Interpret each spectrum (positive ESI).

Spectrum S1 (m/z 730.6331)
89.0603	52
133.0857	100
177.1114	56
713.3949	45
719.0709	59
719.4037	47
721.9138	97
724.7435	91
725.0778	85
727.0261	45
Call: Fragments with one fitting formula: 89.0603 C4H9O2+. Observed at 18 s.

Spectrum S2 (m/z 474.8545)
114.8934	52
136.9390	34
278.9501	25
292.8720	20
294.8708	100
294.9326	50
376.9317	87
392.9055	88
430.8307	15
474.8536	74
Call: Reads as inorganic or metal-containing ion. (p = 0.80). Observed at 25 s.

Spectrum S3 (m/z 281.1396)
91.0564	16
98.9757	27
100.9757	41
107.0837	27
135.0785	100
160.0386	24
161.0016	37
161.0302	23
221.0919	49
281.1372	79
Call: Composition C15H21O5+; not identified further. This scan alone may not settle the call. Much of the strong signal is not assigned to this ion. Observed at 37 s.

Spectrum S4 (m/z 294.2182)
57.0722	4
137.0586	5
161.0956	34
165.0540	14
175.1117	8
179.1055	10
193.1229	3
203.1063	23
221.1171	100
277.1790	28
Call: Candidate ion formulas, none certain: C16H28N3O2+ (79% of fragment height). If right, neutral C16H27N3O2, [M+H]+. Assuming C16H28N3O2+: fragment formulas: 175.1117 C12H15O+, 161.0956 C11H13O+. Observed at 50 s.

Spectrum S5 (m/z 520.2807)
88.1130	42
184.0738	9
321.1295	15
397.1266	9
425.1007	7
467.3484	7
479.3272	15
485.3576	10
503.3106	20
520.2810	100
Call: Fragments with one fitting formula: 88.1130 C5H14N+. Observed at 54 s.

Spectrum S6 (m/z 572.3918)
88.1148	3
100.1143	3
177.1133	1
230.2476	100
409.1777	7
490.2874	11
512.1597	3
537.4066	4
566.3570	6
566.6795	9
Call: Candidate ion formulas, none certain: C27H59NO9P+ (39% of fragment height). Observed at 57 s.

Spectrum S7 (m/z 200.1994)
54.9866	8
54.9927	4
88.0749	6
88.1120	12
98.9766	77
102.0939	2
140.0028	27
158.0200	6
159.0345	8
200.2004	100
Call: Fragments with one fitting formula: 88.1120 C5H14N+, 88.0749 C4H10NO+. Observed at 63 s.

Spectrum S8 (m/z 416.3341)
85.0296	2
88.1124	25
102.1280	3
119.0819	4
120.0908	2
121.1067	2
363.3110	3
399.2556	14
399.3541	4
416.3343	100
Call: Fragments with one fitting formula: 102.1280 C6H16N+, 88.1124 C5H14N+. Observed at 63 s.

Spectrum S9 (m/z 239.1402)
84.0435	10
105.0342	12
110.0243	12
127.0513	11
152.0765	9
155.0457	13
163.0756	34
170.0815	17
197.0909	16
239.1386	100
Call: Fragments with one fitting formula: 110.0243 C5H4NO2+. Observed at 68 s.

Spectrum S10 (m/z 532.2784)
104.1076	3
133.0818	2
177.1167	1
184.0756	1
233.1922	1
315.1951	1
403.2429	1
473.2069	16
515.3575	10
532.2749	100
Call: Precursor loses C3H9N to 473.2069. Fragments with one fitting formula: 104.1076 C5H14NO+. Observed at 71 s.

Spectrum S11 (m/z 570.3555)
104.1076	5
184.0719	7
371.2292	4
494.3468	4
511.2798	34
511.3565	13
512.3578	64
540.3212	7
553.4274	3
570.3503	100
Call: Composition C28H54NNaO7P+; not identified further. Observed at 117 s.

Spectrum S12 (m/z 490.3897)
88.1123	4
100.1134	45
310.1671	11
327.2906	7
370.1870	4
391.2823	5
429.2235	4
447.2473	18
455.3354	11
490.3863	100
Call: Tentative composition C30H52NO4+. Observed at 124 s.

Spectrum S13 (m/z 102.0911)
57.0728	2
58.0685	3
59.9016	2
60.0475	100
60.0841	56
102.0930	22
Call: Tentative composition C5H12NO+. Observed at 124 s.

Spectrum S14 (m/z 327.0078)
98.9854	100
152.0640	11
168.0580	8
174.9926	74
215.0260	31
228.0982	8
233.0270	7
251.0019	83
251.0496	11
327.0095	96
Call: Ion C9H19Cl3O4P+, likely [M+H]+ of C9H18Cl3O4P; structure open. Observed at 129 s.

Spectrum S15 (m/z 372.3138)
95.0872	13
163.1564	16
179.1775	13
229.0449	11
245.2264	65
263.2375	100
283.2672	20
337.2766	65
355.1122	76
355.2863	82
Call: Precursor loses NH3 to 355.2863, H2O + NH3 to 337.2766. Observed at 134 s.

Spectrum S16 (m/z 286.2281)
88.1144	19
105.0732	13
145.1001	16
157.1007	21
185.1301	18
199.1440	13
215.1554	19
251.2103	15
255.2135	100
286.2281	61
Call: Fragments with one fitting formula: 157.1007 C12H13+. Observed at 155 s.

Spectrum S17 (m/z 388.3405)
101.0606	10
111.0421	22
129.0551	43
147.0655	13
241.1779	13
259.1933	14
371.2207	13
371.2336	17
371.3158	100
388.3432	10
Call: Precursor loses NH3 to 371.3158. Candidate ion formulas, none certain: C22H46NO4+ (41% of fragment height). If right, neutral C22H42O4, [M+NH4]+. Assuming C22H46NO4+: fragment formulas: 371.3158 C22H43O4+, 147.0655 C6H11O4+, 129.0551 C6H9O3+, 101.0606 C5H9O2+. Observed at 189 s.

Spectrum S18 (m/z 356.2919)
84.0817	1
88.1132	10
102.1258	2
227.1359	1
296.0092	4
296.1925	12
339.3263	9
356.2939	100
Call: Composition C22H39NNaO+; not identified further. This ion alone may not settle the call. Observed at 198 s.

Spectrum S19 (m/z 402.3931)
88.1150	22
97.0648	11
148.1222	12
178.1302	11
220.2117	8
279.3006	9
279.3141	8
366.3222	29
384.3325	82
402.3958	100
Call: Unknown. Observed at 220 s.

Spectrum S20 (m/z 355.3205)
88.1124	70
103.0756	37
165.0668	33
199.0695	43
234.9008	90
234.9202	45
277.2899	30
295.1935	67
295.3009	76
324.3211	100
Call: Tentative composition C22H43O3+. Observed at 223 s.

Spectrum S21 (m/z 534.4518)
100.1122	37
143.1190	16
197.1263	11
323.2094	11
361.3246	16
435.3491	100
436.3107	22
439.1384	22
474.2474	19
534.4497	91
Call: Fragments with one fitting formula: 100.1122 C6H14N+. Candidate ion formulas, none certain: C33H60NO4+ (40% of fragment height). Observed at 269 s.

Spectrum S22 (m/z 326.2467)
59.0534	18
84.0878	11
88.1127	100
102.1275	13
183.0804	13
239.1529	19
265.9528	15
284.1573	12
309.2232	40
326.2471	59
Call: Candidate ion formulas, none certain: C22H32NO+ (46% of fragment height). If right, neutral C22H31NO, [M+H]+. Assuming C22H32NO+: fragments: 309.2232 C22H29O+, 183.0804 C13H11O+, 102.1275 C6H16N+, 88.1127 C5H14N+. Observed at 294 s.

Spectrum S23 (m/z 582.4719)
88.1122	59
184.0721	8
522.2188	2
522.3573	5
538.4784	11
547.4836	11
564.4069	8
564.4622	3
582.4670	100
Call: Candidate ion formulas, none certain: C34H64NO6+ (49% of fragment height). If right, neutral C34H63NO6, [M+H]+. Assuming C34H64NO6+: assigned ions: 564.4622 C34H62NO5+, 88.1122 C5H14N+. Observed at 304 s.

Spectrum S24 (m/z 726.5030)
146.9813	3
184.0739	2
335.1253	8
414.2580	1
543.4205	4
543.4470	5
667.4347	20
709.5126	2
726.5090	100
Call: Ion C38H74NNaO8P+, likely [M+Na]+ of C38H74NO8P; structure open. Class: Glycerophospholipids. (p = 0.87). Observed at 328 s.
Peak assignments: 726.5090: C38H74NNaO8P+ (precursor) | 667.4347: C35H65NaO8P+ (C3H9N lost) | 146.9813: C2H5NaO4P+

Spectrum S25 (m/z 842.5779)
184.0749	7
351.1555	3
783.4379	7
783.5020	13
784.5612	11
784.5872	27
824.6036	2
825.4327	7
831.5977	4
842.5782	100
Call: Tentative composition C50H76N5O6+. This ion alone may not settle the call. (p = 0.52). Observed at 345 s.
Peak assignments: 842.5782: C50H76N5O6+ (precursor) | 784.5872: C49H76N4O4+• | 784.5612: C49H74N3O5+ (CH2N2O lost) | 783.5020: C47H67N4O6+ (C3H9N lost) | 351.1555: C17H23N2O6+

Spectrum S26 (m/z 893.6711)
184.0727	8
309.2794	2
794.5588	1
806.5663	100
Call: Ion C51H94N2O8P+, likely [M+NH4]+ of C51H90NO8P; structure open. (p = 0.74). Observed at 358 s.
Peak assignments: 806.5663: C46H81NO8P+ (C5H13N lost) | 184.0727: C5H15NO4P+

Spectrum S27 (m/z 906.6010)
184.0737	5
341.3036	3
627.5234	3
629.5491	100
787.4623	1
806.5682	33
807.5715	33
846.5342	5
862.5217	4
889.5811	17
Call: Tentative composition C47H89NO13P+. Class: Glycerophospholipids. (p = 0.89). Observed at 365 s.
Peak assignments: 889.5811: C47H86O13P+ (NH3 lost) | 806.5682: C46H81NO8P+ | 629.5491: C41H73O4+ | 184.0737: C5H15NO4P+

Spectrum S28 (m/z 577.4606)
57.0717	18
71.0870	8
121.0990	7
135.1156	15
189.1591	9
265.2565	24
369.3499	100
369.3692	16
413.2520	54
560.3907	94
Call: Tentative composition C39H61O3+. Observed at 481 s.

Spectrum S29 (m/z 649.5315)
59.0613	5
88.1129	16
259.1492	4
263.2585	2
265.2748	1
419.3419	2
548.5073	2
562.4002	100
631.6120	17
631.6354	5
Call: Tentative composition C42H74KO2+. This ion alone may not settle the call. Observed at 486 s.

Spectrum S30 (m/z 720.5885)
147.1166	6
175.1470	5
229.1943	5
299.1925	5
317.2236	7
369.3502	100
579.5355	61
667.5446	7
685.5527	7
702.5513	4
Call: Tentatively CCCCCC(O)C=CC1C(=O)C=CC1CC=CCCCC(=O)OC1CCC2(C)C(=CCC3C2CCC2(C)C(C(C)CCCC(C)C)CCC32)C1 (C47H74O4, [M+NH4]+). (p = 0.54). Observed at 498 s.
Possible structures for C47H74O4 [M+NH4]+ (probability): CCCCCC(O)C=CC1C(=O)C=CC1CC=CCCCC(=O)OC1CCC2(C)C(=CCC3C2CCC2(C)C(C(C)CCCC(C)C)CCC32)C1 54% | not listed 46%
Peak assignments: 685.5527: C47H73O3+ (H2O + NH3 lost) | 667.5446: C47H71O2+ (2 H2O + NH3 lost) | 579.5355: C37H71O4+ | 369.3502: C27H45+ | 229.1943: C17H25+ | 147.1166: C11H15+

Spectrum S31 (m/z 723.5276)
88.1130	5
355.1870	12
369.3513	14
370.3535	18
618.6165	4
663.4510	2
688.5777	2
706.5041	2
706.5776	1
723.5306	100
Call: Tentative composition C47H72NaO4+. This ion alone may not settle the call. Observed at 517 s.

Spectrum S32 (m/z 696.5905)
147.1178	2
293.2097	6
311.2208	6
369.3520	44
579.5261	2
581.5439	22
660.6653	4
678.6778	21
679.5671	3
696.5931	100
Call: Ion C45H78NO4+, likely [M+NH4]+ of C45H74O4; structure open. Class: Steroids and steroid derivatives. This scan alone may not settle the call. (p = 0.86). Observed at 545 s.
Peak assignments: 696.5931: C45H78NO4+ (precursor) | 679.5671: C45H75O4+ (NH3 lost) | 369.3520: C27H45+ | 311.2208: C18H31O4+ | 293.2097: C18H29O3+ | 147.1178: C11H15+

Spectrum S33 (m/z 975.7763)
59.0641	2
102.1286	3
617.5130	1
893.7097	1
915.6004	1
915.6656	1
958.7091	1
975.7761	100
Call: Tentative composition C61H103N2O7+. This ion alone may not settle the call. (p = 0.84). Observed at 572 s.
Peak assignments: 975.7761: C61H103N2O7+ (precursor) | 102.1286: C6H16N+

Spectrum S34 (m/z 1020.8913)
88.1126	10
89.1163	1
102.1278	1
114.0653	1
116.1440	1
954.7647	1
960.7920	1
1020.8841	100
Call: Fragments with one fitting formula: 116.1440 C7H18N+, 102.1278 C6H16N+, 88.1126 C5H14N+. Observed at 618 s.

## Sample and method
Species: Rattus norvegicus
Study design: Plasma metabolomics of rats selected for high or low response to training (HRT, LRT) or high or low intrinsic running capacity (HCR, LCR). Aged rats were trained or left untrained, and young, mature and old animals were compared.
This injection: method: RP LC-QTOF; material: plasma
Dataset: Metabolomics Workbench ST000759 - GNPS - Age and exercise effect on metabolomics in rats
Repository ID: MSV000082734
